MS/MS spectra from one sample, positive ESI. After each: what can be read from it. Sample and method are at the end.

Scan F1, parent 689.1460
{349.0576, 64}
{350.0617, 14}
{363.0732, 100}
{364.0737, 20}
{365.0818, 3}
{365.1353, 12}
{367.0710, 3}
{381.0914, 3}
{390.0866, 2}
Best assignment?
Formula candidates: C33H30NaO15+, score 0.11. Retention 6.2 min.

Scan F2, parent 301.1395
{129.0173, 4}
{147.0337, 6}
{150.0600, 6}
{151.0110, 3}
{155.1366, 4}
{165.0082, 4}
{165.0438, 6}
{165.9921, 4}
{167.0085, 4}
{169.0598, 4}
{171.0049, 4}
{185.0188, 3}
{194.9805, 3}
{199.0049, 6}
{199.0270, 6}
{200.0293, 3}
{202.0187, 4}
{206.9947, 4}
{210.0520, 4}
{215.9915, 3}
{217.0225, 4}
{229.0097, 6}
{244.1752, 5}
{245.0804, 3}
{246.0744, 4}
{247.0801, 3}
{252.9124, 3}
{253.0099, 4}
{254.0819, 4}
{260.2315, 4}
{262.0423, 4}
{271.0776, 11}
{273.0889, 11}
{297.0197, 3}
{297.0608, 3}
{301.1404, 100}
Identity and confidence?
Tentative composition C16H22NaO4+. This scan alone may not settle the call. Retention 6.3 min.

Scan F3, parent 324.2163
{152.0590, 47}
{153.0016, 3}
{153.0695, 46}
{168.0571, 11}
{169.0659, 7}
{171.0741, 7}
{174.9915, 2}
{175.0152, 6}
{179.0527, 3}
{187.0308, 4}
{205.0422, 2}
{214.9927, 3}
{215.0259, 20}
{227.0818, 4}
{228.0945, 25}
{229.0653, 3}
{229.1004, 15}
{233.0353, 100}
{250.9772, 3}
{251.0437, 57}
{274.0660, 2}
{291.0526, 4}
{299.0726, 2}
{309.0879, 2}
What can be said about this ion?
Tentative composition C18H30NO4+. This ion alone may not settle the call. Some main peaks are unassigned, so the spectrum may be mixed. Retention 6.5 min.

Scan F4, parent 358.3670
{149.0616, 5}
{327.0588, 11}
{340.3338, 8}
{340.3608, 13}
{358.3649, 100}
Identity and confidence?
Tentative composition C22H48NO2+. Retention 6.1 min.

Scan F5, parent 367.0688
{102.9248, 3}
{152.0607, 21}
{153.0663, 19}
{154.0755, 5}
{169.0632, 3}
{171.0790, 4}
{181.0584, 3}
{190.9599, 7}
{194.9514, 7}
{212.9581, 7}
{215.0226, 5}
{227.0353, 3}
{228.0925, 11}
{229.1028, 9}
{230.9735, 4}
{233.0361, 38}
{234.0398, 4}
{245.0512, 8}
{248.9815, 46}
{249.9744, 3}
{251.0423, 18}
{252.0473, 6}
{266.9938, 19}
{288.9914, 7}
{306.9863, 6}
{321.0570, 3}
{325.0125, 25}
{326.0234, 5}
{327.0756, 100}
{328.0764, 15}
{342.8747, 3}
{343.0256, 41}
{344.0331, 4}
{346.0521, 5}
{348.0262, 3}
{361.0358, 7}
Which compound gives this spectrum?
Likely metal adduct ion. Retention 6.0 min.

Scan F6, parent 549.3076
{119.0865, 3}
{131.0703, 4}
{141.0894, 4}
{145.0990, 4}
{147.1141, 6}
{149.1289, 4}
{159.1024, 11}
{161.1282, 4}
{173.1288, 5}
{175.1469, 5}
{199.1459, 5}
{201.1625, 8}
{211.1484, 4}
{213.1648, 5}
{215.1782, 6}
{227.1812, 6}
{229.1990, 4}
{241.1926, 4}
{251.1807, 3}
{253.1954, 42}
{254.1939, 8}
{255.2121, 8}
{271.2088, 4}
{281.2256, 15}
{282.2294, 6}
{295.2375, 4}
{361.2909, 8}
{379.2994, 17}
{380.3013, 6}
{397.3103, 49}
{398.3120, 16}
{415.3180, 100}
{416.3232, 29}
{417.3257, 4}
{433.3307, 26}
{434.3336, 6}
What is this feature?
C27H49O9S+; most likely C27H48O9S as [M+H]+. No structure assigned. Class: Steroids and steroid derivatives. Retention 4.4 min.
Peak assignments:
131.0703 C6H11O3+
141.0894 C8H13O2+
159.1024 C8H15O3+
175.1469 C13H19+
199.1459 C15H19+
201.1625 C15H21+
215.1782 C16H23+
229.1990 C14H29S+
253.1954 C19H25+
281.2256 C21H29+
379.2994 C24H43OS+
397.3103 C24H45O2S+
433.3307 C24H49O4S+
Candidates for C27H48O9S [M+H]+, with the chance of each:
5beta-scymnol sulfate, CC(CCC(O)C(CO)COS(=O)(=O)O)C1CCC2C3C(O)CC4CC(O)CCC4(C)C3CC(O)C12C: 30%
none of these: 70%

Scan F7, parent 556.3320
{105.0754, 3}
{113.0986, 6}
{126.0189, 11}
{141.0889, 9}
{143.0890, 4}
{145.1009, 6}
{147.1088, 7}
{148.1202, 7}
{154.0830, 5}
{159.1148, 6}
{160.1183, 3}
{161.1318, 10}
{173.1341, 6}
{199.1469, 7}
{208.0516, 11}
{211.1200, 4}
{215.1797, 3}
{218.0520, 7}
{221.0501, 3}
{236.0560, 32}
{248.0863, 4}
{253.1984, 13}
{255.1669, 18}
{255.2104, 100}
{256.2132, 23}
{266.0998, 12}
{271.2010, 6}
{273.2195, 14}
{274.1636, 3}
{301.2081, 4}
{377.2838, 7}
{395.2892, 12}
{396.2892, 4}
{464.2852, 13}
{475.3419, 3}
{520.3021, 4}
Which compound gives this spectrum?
Ion formula C29H50NO7S+; adduct and structure open. This scan alone may not settle the call. Retention 4.8 min.
Peak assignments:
126.0189 C5H4NO3+
143.0890 C8H15S+
145.1009 C11H13+
161.1318 C12H17+
173.1341 C10H21S+
199.1469 C15H19+
253.1984 C16H29S+
255.2104 C19H27+
273.2195 C19H29O+
464.2852 C26H42NO4S+ loss of C3H8O3

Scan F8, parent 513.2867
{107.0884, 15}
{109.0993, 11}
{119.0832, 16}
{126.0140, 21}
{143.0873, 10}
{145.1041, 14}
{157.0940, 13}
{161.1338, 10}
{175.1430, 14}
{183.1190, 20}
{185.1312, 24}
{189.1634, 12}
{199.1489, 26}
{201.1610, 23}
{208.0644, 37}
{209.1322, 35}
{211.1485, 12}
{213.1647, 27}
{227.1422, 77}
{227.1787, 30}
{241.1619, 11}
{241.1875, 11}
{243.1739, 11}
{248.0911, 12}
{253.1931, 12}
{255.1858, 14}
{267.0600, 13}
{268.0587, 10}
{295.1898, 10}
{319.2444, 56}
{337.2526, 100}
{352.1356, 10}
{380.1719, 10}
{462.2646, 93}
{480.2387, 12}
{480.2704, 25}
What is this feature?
C27H45O7S+; most likely C27H48O9S as [M+H-2H2O]+. No structure assigned. Class: Steroids and steroid derivatives. This scan alone may not settle the call. Retention 4.5 min.
Peak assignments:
143.0873 C8H15S+
145.1041 C8H17S+
183.1190 C11H19S+
185.1312 C14H17+
189.1634 C14H21+
199.1489 C15H19+
209.1322 C16H17+
211.1485 C16H19+
213.1647 C16H21+
227.1422 C16H19O+
227.1787 C17H23+
241.1619 C14H25OS+
243.1739 C17H23O+
253.1931 C19H25+
295.1898 C17H27O4+
Candidates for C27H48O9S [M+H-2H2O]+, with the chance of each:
5beta-scymnol sulfate, CC(CCC(O)C(CO)COS(=O)(=O)O)C1CCC2C3C(O)CC4CC(O)CCC4(C)C3CC(O)C12C: 35%
none of these: 65%

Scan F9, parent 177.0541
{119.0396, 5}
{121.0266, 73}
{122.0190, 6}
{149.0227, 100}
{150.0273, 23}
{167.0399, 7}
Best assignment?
Ion formula C10H9O3+; adduct and structure open. This scan alone may not settle the call. Retention 4.9 min.
Peak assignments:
149.0227 C8H5O3+ loss of C2H4
Candidates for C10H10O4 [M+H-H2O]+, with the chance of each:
Monoethyl phthalate, CCOC(=O)c1ccccc1C(=O)O: 32%
none of these: 68%

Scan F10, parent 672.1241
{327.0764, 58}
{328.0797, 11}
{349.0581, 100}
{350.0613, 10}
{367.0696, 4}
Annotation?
Formula candidates: C30H26NO17+, score 0.12; C24H34NO17S2+, score 0.10. Retention 6.0 min.

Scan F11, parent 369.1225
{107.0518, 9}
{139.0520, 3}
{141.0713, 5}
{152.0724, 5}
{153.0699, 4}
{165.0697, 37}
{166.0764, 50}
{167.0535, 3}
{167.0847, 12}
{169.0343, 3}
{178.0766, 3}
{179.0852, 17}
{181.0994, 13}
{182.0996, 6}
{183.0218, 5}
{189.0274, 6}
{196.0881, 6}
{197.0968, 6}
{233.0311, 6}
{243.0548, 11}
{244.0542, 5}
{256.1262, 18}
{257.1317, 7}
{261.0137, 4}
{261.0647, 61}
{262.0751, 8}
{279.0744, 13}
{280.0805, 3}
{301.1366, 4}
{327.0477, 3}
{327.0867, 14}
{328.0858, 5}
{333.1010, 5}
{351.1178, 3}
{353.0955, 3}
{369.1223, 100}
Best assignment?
C21H22O4P+; most likely C21H21O4P as [M+H]+. No structure assigned. Class: Organic phosphoric acids and derivatives. Retention 6.7 min.
Peak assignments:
139.0520 C4H12O3P+
153.0699 C12H9+
165.0697 C13H9+
167.0847 C13H11+
179.0852 C14H11+
197.0968 C14H13O+
261.0647 C14H14O3P+
353.0955 C20H18O4P+ loss of CH4
369.1223 C21H22O4P+ precursor
Candidates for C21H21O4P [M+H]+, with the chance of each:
Tri-o-tolyl phosphate, Cc1ccccc1OP(=O)(Oc1ccccc1C)Oc1ccccc1C: 21%
Tris(4-methylphenyl) phosphate, Cc1ccc(OP(=O)(Oc2ccc(C)cc2)Oc2ccc(C)cc2)cc1: 15%
Tri-m-Tolyl Phosphate, Cc1cccc(OP(=O)(Oc2cccc(C)c2)Oc2cccc(C)c2)c1: 11%
Cc1ccc(OP(=O)(Oc2cccc(C)c2)Oc2cccc(C)c2)cc1: 3%
none of these: 50%

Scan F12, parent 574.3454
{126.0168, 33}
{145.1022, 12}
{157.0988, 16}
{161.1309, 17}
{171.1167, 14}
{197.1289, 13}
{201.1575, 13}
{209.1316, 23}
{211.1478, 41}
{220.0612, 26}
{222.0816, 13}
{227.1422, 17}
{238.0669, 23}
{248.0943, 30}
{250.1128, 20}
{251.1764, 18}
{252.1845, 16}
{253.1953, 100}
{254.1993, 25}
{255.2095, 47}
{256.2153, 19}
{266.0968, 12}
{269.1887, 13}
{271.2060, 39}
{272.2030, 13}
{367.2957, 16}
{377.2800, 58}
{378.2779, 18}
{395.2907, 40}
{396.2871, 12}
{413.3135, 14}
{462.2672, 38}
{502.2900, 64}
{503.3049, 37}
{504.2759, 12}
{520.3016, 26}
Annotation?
[M+H]+ of C29H51NO8S; probably CC(CCC(O)C(C)C(=O)NCCS(=O)(=O)O)C1CCC2C3C(O)CC4CC(O)CCC4(C)C3CC(O)C12C or a near isomer. Class: Steroids and steroid derivatives. This scan alone may not settle the call. Retention 4.4 min.
Peak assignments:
145.1022 C11H13+
161.1309 C12H17+
171.1167 C13H15+
209.1316 C16H17+
211.1478 C16H19+
220.0612 C11H10NO4+
227.1422 C16H19O+
248.0943 C10H18NO4S+
253.1953 C19H25+
255.2095 C19H27+
269.1887 C19H25O+
367.2957 C26H39O+
377.2800 C27H37O+
378.2779 C26H36NO+
395.2907 C27H39O2+
396.2871 C26H38NO2+
462.2672 C26H40NO4S+
503.3049 C26H47O7S+ loss of C3H5NO
504.2759 C28H42NO5S+ loss of CH10O3
Candidates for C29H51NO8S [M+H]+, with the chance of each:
CC(CCC(O)C(C)C(=O)NCCS(=O)(=O)O)C1CCC2C3C(O)CC4CC(O)CCC4(C)C3CC(O)C12C: 17%
none of these: 83%

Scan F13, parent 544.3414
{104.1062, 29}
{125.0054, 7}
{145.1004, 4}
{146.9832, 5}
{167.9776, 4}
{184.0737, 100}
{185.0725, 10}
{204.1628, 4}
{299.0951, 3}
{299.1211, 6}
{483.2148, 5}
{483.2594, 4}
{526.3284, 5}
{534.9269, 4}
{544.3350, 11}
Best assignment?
Probably LPC 20:4, C28H50NO7P, as [M+H]+. Retention 5.8 min.
Peak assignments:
104.1062 C5H14NO+
146.9832 C4H4O4P+
526.3284 C28H49NO6P+ loss of H2O
544.3350 C28H51NO7P+ precursor

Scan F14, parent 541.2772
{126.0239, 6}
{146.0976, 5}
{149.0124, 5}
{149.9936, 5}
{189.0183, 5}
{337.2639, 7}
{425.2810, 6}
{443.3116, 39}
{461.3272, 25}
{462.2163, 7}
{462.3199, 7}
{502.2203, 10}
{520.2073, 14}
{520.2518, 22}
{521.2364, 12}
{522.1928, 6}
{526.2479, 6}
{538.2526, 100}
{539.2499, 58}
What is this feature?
Ion formula C26H46NaO8S+; adduct and structure open. This scan alone may not settle the call. Retention 4.7 min.

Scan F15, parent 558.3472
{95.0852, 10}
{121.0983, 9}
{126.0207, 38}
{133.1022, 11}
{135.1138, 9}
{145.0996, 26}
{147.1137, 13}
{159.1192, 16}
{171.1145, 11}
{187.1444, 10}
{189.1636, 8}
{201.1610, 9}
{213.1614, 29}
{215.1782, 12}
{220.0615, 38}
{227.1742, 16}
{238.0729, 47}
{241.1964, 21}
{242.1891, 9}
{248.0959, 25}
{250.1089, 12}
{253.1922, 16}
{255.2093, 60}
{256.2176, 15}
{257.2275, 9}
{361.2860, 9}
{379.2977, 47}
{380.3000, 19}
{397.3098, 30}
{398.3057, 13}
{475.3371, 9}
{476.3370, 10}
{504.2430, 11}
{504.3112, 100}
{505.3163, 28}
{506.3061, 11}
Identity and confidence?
Tentatively CC(CCCC(C)C1CCC2C3C(O)CC4CC(O)CCC4(C)C3CC(O)C12C)C(=O)NCCS(=O)(=O)O or a related isomer (C29H51NO7S, [M+H]+). Class: Steroids and steroid derivatives. Retention 4.9 min.
Peak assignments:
95.0852 C7H11+
126.0207 C2H8NO3S+
133.1022 C10H13+
145.0996 C11H13+
159.1192 C9H19S+
189.1636 C14H21+
213.1614 C16H21+
215.1782 C16H23+
242.1891 C17H24N+
248.0959 C10H18NO4S+
253.1922 C19H25+
255.2093 C19H27+
361.2860 C27H37+
379.2977 C27H39O+
475.3371 C29H47O5+ loss of H5NO2S
504.3112 C29H46NO4S+ loss of 3 H2O
Candidates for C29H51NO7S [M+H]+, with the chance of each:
CC(CCC(O)C(C)C1CCC2C3CCC4CC(O)CCC4(C)C3CC(O)C12C)C(=O)NCCS(=O)(=O)O (in silico): 6%
CC(CCC(O)C(C)C1CCC2C3C(O)CC4CC(O)CCC4(C)C3CCC12C)C(=O)NCCS(=O)(=O)O (in silico): 4%
CC(CCCC(C)C1CCC2C3C(O)CC4CC(O)CCC4(C)C3CC(O)C12C)C(=O)NCCS(=O)(=O)O: 3%
none of these: 87%

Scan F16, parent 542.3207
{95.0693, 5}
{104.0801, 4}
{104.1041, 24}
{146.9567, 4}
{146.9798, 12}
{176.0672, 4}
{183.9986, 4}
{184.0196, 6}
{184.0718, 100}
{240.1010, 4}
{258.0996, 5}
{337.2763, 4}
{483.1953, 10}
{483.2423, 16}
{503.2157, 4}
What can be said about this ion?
Tentative composition C26H50NNaO7P+. Class: Glycerophospholipids. Retention 5.7 min.
Peak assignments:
176.0672 C8H11NNaO2+

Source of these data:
Source given for the study: animalia
MS platform: maXis
Preparation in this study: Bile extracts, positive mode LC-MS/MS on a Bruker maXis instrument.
Method: positive mode LC-MS/MS, maXis
Material: bile
Title: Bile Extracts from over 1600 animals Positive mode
